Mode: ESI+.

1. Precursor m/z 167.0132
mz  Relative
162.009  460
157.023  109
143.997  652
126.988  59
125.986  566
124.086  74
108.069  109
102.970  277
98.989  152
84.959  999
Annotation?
Likely inorganic or metal-containing ion. (p = 0.80). RT = 405 s

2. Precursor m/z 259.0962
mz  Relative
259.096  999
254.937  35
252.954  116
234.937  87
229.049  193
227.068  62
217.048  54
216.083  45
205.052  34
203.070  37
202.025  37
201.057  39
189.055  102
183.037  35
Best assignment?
The ion is C15H15O4+. RT = 388 s

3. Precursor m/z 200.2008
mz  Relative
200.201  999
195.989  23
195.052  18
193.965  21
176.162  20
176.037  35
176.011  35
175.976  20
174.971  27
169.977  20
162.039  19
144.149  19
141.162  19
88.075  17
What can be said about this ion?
Best ion formula, uncertain: C12H26NO+. RT = 401 s

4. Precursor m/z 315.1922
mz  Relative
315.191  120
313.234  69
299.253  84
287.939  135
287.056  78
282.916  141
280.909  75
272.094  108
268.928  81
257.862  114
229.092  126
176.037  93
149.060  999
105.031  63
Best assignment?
Best ion formula, uncertain: C20H27O3+. This scan alone may not settle the call. (p = 0.77). RT = 388 s.
Peaks:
  149.060 = C9H9O2+
Structure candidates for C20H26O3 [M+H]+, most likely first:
  Estradiol acetate, CC(=O)Oc1ccc2c(c1)CCC1C2CCC2(C)C(O)CCC12 15%
  not listed 85%

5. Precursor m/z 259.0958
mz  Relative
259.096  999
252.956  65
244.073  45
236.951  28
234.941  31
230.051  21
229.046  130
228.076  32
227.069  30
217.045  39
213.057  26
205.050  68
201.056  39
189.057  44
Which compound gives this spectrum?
Best ion formula, uncertain: C15H15O4+. RT = 357 s

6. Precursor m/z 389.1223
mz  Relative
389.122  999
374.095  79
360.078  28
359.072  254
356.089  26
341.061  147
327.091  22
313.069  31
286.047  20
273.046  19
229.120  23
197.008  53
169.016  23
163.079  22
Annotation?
Likely formula C20H20O8 ([M+H]+, ion C20H21O8+). RT = 362 s

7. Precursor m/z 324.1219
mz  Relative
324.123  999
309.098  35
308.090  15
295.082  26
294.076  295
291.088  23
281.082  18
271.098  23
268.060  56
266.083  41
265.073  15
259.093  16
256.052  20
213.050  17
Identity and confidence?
Best ion formula, uncertain: C19H18NO4+. (p = 0.87). RT = 396 s.
Peaks:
  324.123 = precursor
  308.090 = C18H14NO4+ (loss of CH4)
  294.076 = C17H12NO4+ (loss of C2H6)
  281.082 = C17H13O4+ (loss of C2H5N)
  271.098 = C16H15O4+ (loss of C3H3N)
  268.060 = C15H10NO4+ (loss of C4H8)
  266.083 = C16H12NO3+ (loss of C3H6O)

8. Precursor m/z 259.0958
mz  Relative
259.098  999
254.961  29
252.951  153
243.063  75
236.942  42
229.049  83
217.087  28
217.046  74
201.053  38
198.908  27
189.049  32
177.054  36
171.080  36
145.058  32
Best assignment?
Likely formula C15H14O4 ([M+H]+, ion C15H15O4+). RT = 424 s

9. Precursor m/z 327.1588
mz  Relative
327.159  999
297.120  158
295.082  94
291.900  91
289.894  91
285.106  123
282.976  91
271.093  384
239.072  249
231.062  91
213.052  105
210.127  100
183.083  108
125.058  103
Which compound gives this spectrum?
Best ion formula, uncertain: C20H23O4+. RT = 402 s

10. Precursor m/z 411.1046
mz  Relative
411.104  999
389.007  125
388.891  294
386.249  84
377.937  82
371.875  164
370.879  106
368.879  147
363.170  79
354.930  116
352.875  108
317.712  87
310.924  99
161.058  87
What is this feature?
Best ion formula, uncertain: C20H20NaO8+. This scan alone may not settle the call. RT = 360 s

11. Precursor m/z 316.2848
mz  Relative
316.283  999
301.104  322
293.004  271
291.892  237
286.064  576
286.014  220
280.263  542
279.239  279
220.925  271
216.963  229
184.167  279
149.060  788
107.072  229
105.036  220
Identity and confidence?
Best ion formula, uncertain: C18H38NO3+. Some main peaks are unassigned, so the spectrum may be mixed. RT = 361 s

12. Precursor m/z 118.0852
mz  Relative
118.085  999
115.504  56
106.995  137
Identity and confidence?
The ion is C5H12NO2+. This scan alone may not settle the call. RT = 342 s

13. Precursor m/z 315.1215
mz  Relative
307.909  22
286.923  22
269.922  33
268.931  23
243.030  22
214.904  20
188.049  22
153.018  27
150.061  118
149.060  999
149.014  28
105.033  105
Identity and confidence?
Likely formula C18H18O5 ([M+H]+, ion C18H19O5+). This scan alone may not settle the call. (p = 0.76). RT = 381 s.
Peaks:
  149.060 = C9H9O2+
  105.033 = C7H5O+
Structure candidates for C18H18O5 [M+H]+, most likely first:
  Diethylene glycol dibenzoate, O=C(OCCOCCOC(=O)c1ccccc1)c1ccccc1 31%
  not listed 69%

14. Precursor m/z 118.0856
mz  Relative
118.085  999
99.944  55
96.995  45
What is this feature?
Best ion formula, uncertain: C5H12NO2+. This scan alone may not settle the call. RT = 343 s

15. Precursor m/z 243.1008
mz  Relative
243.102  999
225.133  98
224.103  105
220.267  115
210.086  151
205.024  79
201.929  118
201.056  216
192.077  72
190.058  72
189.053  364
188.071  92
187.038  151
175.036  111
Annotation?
Best ion formula, uncertain: C15H15O3+. RT = 365 s

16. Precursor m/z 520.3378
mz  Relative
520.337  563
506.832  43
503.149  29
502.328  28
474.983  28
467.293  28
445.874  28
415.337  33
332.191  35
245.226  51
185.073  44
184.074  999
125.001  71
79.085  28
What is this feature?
A weak lead: LPC 18:2, C26H50NO7P, [M+H]+. This scan alone may not settle the call. (p = 0.54). RT = 410 s.
Peaks:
  520.337 = precursor
  245.226 = C18H29+
  125.001 = C2H6O4P+

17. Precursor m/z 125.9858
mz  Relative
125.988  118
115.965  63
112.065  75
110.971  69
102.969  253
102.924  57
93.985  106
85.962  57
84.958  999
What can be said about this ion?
Likely calcium adduct ion: CaC3H4NO2+. (p = 0.65). RT = 406 s

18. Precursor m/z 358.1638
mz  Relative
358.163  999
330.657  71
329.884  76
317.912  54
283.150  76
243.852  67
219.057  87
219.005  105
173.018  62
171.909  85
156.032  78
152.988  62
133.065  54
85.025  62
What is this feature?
Best ion formula, uncertain: C20H24NO5+. This scan alone may not settle the call. RT = 375 s

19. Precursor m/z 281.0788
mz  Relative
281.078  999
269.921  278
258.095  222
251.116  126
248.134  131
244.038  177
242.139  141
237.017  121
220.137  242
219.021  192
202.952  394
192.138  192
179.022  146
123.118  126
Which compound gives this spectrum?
Best ion formula, uncertain: C15H14NaO4+. This scan alone may not settle the call. Some main peaks are unassigned, so the spectrum may be mixed. RT = 346 s

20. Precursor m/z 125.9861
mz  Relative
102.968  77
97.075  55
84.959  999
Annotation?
Likely calcium adduct ion: CaC3H4NO2+. This scan alone may not settle the call. (p = 0.87). RT = 340 s

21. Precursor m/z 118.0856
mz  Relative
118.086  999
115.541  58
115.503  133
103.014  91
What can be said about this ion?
The ion is C5H12NO2+. This scan alone may not settle the call. RT = 379 s

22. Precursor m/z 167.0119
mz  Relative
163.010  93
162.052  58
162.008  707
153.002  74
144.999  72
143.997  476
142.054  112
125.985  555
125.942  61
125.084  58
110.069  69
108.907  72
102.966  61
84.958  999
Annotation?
Likely inorganic or metal-containing ion. (p = 0.80). RT = 371 s

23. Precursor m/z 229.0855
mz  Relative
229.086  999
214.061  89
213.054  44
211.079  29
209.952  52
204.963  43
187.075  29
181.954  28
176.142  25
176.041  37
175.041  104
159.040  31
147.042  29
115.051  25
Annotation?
The ion is C14H13O3+. RT = 426 s

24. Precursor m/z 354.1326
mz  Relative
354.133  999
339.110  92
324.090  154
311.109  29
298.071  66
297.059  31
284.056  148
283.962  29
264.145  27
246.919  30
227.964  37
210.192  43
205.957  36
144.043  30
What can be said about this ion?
The ion is C20H20NO5+. This scan alone may not settle the call. RT = 396 s

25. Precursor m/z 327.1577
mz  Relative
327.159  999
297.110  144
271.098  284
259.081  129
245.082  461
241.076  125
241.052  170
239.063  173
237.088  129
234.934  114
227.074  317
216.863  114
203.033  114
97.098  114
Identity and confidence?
The ion is C20H23O4+. This scan alone may not settle the call. RT = 354 s

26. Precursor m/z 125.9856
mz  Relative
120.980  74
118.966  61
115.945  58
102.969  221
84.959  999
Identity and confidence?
Likely calcium adduct ion: CaC3H4NO2+. (p = 0.65). RT = 375 s

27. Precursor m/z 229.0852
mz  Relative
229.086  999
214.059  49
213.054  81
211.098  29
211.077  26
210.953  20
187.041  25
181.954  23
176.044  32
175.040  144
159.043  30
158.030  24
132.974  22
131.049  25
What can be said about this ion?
The ion is C14H13O3+. RT = 388 s

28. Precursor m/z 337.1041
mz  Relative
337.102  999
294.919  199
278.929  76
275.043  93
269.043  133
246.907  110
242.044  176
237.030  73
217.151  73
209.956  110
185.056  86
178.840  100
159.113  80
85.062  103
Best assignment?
Best ion formula, uncertain: C18H18NaO5+. Another ion of the same compound would help confirm this. RT = 370 s

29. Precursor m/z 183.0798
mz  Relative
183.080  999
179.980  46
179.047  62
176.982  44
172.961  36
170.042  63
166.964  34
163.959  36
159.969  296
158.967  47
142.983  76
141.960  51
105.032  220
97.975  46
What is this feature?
The ion is C13H11O+. This scan alone may not settle the call. RT = 339 s

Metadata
Species: Citrus sinensis
Acquired on: maXis 4G
Preparation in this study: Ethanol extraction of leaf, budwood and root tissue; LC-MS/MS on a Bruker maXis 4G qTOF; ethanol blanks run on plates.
Extract: ethanol
Material: Budwood
Strain: Hamlin scion
Data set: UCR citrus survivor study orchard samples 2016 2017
